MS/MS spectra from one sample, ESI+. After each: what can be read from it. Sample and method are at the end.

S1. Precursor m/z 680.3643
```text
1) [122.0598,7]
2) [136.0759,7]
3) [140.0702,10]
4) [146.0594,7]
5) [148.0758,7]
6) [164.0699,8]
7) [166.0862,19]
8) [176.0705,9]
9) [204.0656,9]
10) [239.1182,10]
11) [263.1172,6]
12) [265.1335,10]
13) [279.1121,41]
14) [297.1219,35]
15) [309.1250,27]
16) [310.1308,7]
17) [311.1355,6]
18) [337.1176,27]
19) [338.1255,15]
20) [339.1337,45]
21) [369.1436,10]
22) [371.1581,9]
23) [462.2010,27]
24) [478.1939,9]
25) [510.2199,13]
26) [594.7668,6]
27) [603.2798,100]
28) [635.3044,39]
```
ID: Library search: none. No formula scored well. By mass alone: 140.0702 C7H10NO2+, 136.0759 C8H10NO+, 122.0598 C7H8NO+. Eluted at 5.1 min.

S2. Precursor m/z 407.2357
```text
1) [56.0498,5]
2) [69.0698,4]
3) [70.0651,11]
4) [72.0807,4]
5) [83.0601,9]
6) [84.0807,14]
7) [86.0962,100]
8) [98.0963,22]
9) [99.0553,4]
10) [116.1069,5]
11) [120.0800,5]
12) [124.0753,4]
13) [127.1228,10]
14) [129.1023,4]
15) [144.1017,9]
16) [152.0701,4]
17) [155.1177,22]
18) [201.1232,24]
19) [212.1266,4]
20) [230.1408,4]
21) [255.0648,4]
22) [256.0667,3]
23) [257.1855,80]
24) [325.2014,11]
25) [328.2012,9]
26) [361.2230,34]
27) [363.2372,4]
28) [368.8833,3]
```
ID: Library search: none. No formula scored well. By mass alone: 155.1177 C8H15N2O+, 144.1017 C7H14NO2+, 127.1228 C7H15N2+, 120.0800 C8H10N+, 116.1069 C6H14NO+, 98.0963 C6H12N+, 86.0962 C5H12N+, 84.0807 C5H10N+, 83.0601 C4H7N2+, 70.0651 C4H8N+, 56.0498 C3H6N+. Possible markers: 86.0962 (leucine or isoleucine immonium). Eluted at 3.8 min.

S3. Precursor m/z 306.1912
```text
1) [62.0601,14] <C2H8NO+>
2) [69.0696,10] <C5H9+>
3) [70.0652,11] <C4H8N+>
4) [71.0491,12] <C4H7O+>
5) [72.0445,8] <C3H6NO+>
6) [72.0807,10] <C4H10N+>
7) [74.0598,10] <C3H8NO+>
8) [79.0540,10] <C6H7+>
9) [81.0699,9] <C6H9+>
10) [84.0807,12] <C5H10N+>
11) [86.0966,7] <C5H12N+>
12) [93.0698,14] <C7H9+>
13) [96.0805,7] <C6H10N+>
14) [100.0758,13] <C5H10NO+>
15) [111.1484,8]
16) [120.0799,8] <C8H10N+>
17) [131.0859,8] <C10H11+>
18) [132.0655,17] <C5H10NO3+>
19) [164.0704,12] <C9H10NO2+>
20) [176.1066,26] <C11H14NO+>
21) [210.1487,36] <C12H20NO2+ loss of C2H8O4>
22) [228.1592,57] <C12H22NO3+ loss of C2H6O3>
23) [246.1695,44] <C12H24NO4+ loss of C2H4O2>
24) [252.1603,12]
25) [259.2362,7]
26) [265.8423,8]
27) [270.1710,10]
28) [306.1924,100] <precursor>
```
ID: C14H28NO6+; most likely C14H27NO6 as [M+H]+. No structure assigned. (p = 0.72). Eluted at 3.7 min.

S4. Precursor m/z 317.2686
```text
1) [55.0545,59] <C4H7+>
2) [57.0700,23] <C4H9+>
3) [60.0446,25]
4) [67.0543,47] <C5H7+>
5) [69.0698,100] <C5H9+>
6) [79.0540,12] <C6H7+>
7) [81.0697,78] <C6H9+>
8) [82.0730,12]
9) [83.0853,70] <C6H11+>
10) [93.0697,26] <C7H9+>
11) [95.0855,53] <C7H11+>
12) [97.1011,58] <C7H13+>
13) [105.0698,19] <C8H9+>
14) [107.0855,28] <C8H11+>
15) [109.1013,34] <C8H13+>
16) [111.1167,33] <C8H15+>
17) [119.0853,19] <C9H11+>
18) [121.1010,24] <C9H13+>
19) [123.1167,20] <C9H15+>
20) [133.1008,24] <C10H13+>
21) [135.1164,12] <C10H15+>
22) [147.1170,14] <C11H15+>
23) [161.1325,20] <C12H17+>
24) [175.1485,17]
25) [189.1637,12]
26) [245.2257,39] <C18H29+ loss of H8O4>
27) [263.2358,47] <C18H31O+ loss of 3 H2O>
28) [281.2388,27]
```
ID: Likely 9,10-Dihydroxystearic acid, CCCCCCCCC(O)C(O)CCCCCCCC(=O)O or a close isomer (C18H36O4, [M+H]+). Likely class: Fatty Acyls. (p = 0.82). Eluted at 6.2 min.

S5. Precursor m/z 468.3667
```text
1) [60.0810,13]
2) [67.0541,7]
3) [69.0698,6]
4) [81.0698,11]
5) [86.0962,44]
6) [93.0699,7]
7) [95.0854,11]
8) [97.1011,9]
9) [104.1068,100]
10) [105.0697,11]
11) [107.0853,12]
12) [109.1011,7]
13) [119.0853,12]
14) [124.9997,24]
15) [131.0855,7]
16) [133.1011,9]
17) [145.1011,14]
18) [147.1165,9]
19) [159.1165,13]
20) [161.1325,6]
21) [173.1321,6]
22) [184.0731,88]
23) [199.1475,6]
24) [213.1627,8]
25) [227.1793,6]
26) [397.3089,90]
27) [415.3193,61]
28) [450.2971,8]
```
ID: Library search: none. No formula scored well. By mass alone: 173.1321 C13H17+, 161.1325 C12H17+, 159.1165 C12H15+, 147.1165 C11H15+, 145.1011 C11H13+, 133.1011 C10H13+, 131.0855 C10H11+, 119.0853 C9H11+, 109.1011 C8H13+, 107.0853 C8H11+, 105.0697 C8H9+, 104.1068 C5H14NO+, 97.1011 C7H13+, 95.0854 C7H11+, 93.0699 C7H9+, 86.0962 C5H12N+, 81.0698 C6H9+, 69.0698 C5H9+, 67.0541 C5H7+, 60.0810 C3H10N+. Possible markers: 104.1068 (choline). Eluted at 6.6 min.

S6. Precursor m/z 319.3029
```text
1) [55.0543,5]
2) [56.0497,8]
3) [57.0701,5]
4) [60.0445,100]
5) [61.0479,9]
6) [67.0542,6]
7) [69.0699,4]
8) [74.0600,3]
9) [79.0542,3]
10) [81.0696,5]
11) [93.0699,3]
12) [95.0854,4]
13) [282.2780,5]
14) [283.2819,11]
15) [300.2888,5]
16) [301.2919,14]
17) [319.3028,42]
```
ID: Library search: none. No formula scored well. Precursor loses H2O to 301.2919, 2 H2O to 283.2819. By mass alone: 81.0696 C6H9+, 67.0542 C5H7+, 60.0445 C2H6NO+, 56.0497 C3H6N+. Eluted at 6.1 min.

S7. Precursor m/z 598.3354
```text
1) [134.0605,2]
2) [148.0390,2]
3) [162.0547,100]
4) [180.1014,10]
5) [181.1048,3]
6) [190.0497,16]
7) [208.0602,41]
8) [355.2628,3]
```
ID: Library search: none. Candidate ion formulas, none certain: C34H48NO8+ 0.50. Eluted at 5.9 min.

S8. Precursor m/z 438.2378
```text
1) [70.0648,3]
2) [72.0807,25] <C4H10N+>
3) [84.0806,11] <C5H10N+>
4) [86.0963,4]
5) [107.0489,4]
6) [110.0714,4] <C5H8N3+>
7) [116.0698,4]
8) [119.0489,15] <C8H7O+>
9) [135.0334,3]
10) [147.0438,100] <C9H7O2+>
11) [204.1017,44] <C12H14NO2+>
12) [221.1283,4]
13) [251.0707,6] <C16H11O3+>
14) [275.1742,6] <C16H23N2O2+>
15) [292.2013,28] <C16H26N3O2+>
16) [350.1328,3]
17) [421.2132,4] <C25H29N2O4+ loss of NH3>
18) [438.2378,48] <precursor>
```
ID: Tentatively Dicoumaroyl Spermidine, O=C(C=Cc1ccc(O)cc1)NCCCCNCCCNC(=O)C=Cc1ccc(O)cc1 (C25H31N3O4, [M+H]+). (p = 0.52). Eluted at 4.1 min.
Ranked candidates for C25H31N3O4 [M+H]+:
- Dicoumaroyl Spermidine, O=C(C=Cc1ccc(O)cc1)NCCCCNCCCNC(=O)C=Cc1ccc(O)cc1: 0.52
- O=C1CC(c2ccc(O)cc2)NCCCN(C(=O)C=Cc2ccc(O)cc2)CCCCN1: 0.09
- O=C1CC(c2ccc(O)cc2)NCCCCN(C(=O)C=Cc2ccc(O)cc2)CCCN1 (in silico): 0.03
- none of these: 0.36

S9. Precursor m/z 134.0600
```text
1) [72.0957,2]
2) [77.9359,3]
3) [79.0539,4] <C6H7+ loss of C2HNO>
4) [106.0648,17] <C7H8N+ loss of CO>
5) [107.0488,5] <C7H7O+ loss of HCN>
6) [134.0599,100] <precursor>
```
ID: C8H8NO+; most likely C8H7NO as [M+H]+. No structure assigned. (p = 0.89). Eluted at 3.5 min.
Ranked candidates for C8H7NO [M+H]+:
- 2-Oxindole, O=C1Cc2ccccc2N1: 0.19
- 8-oxoocta-2,4,6-trienenitrile, N#CC=CC=CC=CC=O: 0.04
- 1H-isoindol-4-ol, Oc1cccc2c1C=NC2: 0.03
- none of these: 0.74

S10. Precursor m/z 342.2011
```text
1) [67.0541,5] <C5H7+>
2) [70.0649,9] <C4H8N+>
3) [83.0603,5] <C4H7N2+>
4) [84.0807,7] <C5H10N+>
5) [91.0621,5]
6) [93.0448,5] <C5H5N2+>
7) [95.0602,13] <C5H7N2+>
8) [110.0711,95] <C5H8N3+>
9) [137.0588,4] <C8H9O2+>
10) [156.0766,13] <C6H10N3O2+>
11) [296.1968,23] <C15H26N3O3+ loss of CH2O2>
12) [342.2016,100] <precursor>
```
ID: C16H28N3O5+; most likely C16H27N3O5 as [M+H]+. No structure assigned. Likely class: Carboxylic acids and derivatives. (p = 0.88). Eluted at 3.1 min.
Ranked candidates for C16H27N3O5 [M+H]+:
- O=C(CC(O)CCCCCCCO)NC(Cc1cnc[nH]1)C(=O)O (in silico): 0.16
- none of these: 0.84

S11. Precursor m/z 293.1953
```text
1) [55.0544,23] <C4H7+>
2) [59.0493,9] <C3H7O+>
3) [67.0542,31] <C5H7+>
4) [69.0698,19] <C5H9+>
5) [79.0541,24] <C6H7+>
6) [81.0697,43] <C6H9+>
7) [83.0853,9] <C6H11+>
8) [93.0698,27] <C7H9+>
9) [95.0490,7] <C6H7O+>
10) [95.0854,28] <C7H11+>
11) [97.1010,7] <C7H13+>
12) [101.0596,100] <C5H9O2+>
13) [105.0697,12] <C8H9+>
14) [107.0853,15] <C8H11+>
15) [109.1011,15] <C8H13+>
16) [119.0854,10] <C9H11+>
17) [121.1012,12] <C9H13+>
18) [131.0855,8] <C10H11+>
19) [133.1010,9] <C10H13+>
20) [135.1165,7] <C10H15+>
21) [145.1011,10] <C11H13+>
22) [147.1165,9] <C11H15+>
23) [149.0960,7] <C10H13O+>
24) [151.1118,8] <C10H15O+>
25) [153.0907,8] <C9H13O2+>
26) [159.1170,6] <C12H15+>
27) [168.1022,8]
28) [275.2000,43]
```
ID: Ion formula probably C14H29O6+. (p = 0.88). Eluted at 5.2 min.

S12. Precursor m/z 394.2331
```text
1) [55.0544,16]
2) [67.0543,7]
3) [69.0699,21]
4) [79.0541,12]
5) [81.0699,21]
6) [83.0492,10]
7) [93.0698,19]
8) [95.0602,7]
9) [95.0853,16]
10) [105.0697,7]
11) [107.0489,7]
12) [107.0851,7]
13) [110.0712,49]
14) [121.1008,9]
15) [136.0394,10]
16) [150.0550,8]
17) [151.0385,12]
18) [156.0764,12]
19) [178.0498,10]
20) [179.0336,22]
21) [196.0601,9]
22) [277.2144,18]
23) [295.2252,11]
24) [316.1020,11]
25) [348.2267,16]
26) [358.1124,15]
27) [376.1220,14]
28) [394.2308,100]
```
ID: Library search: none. Candidate ion formulas, none certain: C20H32N3O5+ 0.81. Top candidate: [M+H]+ of C20H31N3O5. Assuming C20H32N3O5+: fragments: 348.2267 C19H30N3O3+, 196.0601 C9H10NO4+, 179.0336 C9H7O4+, 178.0498 C9H8NO3+, 156.0764 C6H10N3O2+, 151.0385 C8H7O3+, 150.0550 C8H8NO2+, 136.0394 C7H6NO2+, 121.1008 C9H13+, 110.0712 C5H8N3+, 107.0851 C8H11+, 107.0489 C7H7O+, 105.0697 C8H9+, 95.0853 C7H11+, 95.0602 C5H7N2+, 93.0698 C7H9+, 83.0492 C5H7O+, 81.0699 C6H9+, 79.0541 C6H7+, 69.0699 C5H9+, 67.0543 C5H7+, 55.0544 C4H7+. Eluted at 4.7 min.

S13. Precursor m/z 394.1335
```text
1) [55.0545,43] <C4H7+>
2) [67.0542,21] <C5H7+>
3) [69.0698,40] <C5H9+>
4) [70.0651,18] <C4H8N+>
5) [79.0541,41] <C6H7+>
6) [81.0697,37] <C6H9+>
7) [83.0491,19] <C5H7O+>
8) [85.0279,14] <C4H5O2+>
9) [93.0697,36] <C7H9+>
10) [95.0602,14]
11) [95.0853,27] <C7H11+>
12) [97.0647,17] <C6H9O+>
13) [110.0711,100]
14) [121.1011,26] <C9H13+>
15) [122.0601,14] <C7H8NO+>
16) [136.0390,21] <C7H6NO2+>
17) [139.1111,20] <C9H15O+>
18) [150.0546,19] <C8H8NO2+>
19) [151.0385,23] <C8H7O3+>
20) [156.0768,37]
21) [178.0492,18] <C9H8NO3+>
22) [179.0335,49] <C9H7O4+>
23) [196.0601,21] <C9H10NO4+>
24) [277.2157,20]
25) [295.2256,16]
26) [348.2277,37]
27) [358.1109,17]
28) [376.1221,29] <C15H22NO10+ loss of H2O>
```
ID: Ion formula probably C15H24NO11+. This scan alone may not settle the call. (p = 0.85). Eluted at 4.7 min.
Ranked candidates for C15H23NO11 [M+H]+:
- CC(=O)NC1C(O)CC(O)(C(=O)O)OC1C(OC(C)=O)C(O)COC(C)=O: 0.11
- none of these: 0.89

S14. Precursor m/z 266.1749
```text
1) [56.0497,3] <C3H6N+>
2) [70.0650,4] <C4H8N+>
3) [72.0807,21] <C4H10N+>
4) [73.0842,3]
5) [79.0541,2] <C6H7+>
6) [93.0573,8] <C6H7N+•>
7) [94.0649,5] <C6H8N+>
8) [106.0651,6] <C7H8N+>
9) [107.0725,2]
10) [118.0644,3] <C8H8N+>
11) [120.0806,11] <C8H10N+>
12) [121.0835,6]
13) [128.8824,2]
14) [137.0600,4] <C8H9O2+>
15) [166.9027,3]
16) [176.1433,11] <C12H18N+ loss of C3H6O3>
17) [204.1379,28] <C13H18NO+ loss of C2H6O2>
18) [222.1490,4] <C13H20NO2+ loss of C2H4O>
19) [248.0918,3]
20) [248.1273,4]
21) [266.1749,100] <precursor>
```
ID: Ion formula probably C15H24NO3+. (p = 0.70). Eluted at 3.8 min.

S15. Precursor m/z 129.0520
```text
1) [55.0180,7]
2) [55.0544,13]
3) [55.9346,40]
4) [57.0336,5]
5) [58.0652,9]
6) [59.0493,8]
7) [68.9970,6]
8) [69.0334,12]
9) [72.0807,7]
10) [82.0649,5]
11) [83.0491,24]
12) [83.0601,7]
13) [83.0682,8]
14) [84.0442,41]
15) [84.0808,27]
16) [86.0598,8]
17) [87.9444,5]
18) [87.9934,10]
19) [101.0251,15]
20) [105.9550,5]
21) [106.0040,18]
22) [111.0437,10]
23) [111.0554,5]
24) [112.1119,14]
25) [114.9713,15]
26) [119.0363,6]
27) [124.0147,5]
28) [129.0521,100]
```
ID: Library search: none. No formula scored well. By mass alone: 84.0442 C4H6NO+, 83.0601 C4H7N2+, 59.0493 C3H7O+, 57.0336 C3H5O+, 55.0180 C3H3O+. Possible markers: 84.0442 (glutamate or glutamine fragment). Eluted at 1.1 min.

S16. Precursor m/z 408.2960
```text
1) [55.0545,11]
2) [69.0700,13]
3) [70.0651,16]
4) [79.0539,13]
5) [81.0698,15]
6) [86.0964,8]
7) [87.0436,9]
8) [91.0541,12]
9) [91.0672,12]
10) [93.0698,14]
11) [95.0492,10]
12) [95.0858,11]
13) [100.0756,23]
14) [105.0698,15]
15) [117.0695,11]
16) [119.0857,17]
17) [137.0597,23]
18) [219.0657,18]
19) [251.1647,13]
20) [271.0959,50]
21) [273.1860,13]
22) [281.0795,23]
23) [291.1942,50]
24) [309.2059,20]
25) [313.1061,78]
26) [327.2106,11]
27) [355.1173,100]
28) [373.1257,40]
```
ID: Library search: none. No formula scored well. By mass alone: 137.0597 C8H9O2+, 119.0857 C9H11+, 117.0695 C9H9+, 105.0698 C8H9+, 100.0756 C5H10NO+, 95.0858 C7H11+, 95.0492 C6H7O+, 93.0698 C7H9+, 91.0541 C7H7+, 87.0436 C4H7O2+, 86.0964 C5H12N+, 81.0698 C6H9+, 79.0539 C6H7+, 70.0651 C4H8N+, 69.0700 C5H9+, 55.0545 C4H7+. Possible markers: 70.0651 (proline immonium). Eluted at 4.7 min.

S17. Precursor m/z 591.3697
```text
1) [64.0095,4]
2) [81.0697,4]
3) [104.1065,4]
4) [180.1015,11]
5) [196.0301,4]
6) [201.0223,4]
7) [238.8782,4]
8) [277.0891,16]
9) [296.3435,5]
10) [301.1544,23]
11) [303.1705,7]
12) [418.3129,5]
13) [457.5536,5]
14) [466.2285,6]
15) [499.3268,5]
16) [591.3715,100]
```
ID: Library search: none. No formula scored well. By mass alone: 104.1065 C5H14NO+, 81.0697 C6H9+. Possible markers: 104.1065 (choline). Eluted at 7.2 min.

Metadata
Sample origin: Mus musculus
Mass spectrometer: Q Exactive
Extract: 70% methanol
Material: feces
Genotype: wild type
Title: BAAT knockout mouse metabolome
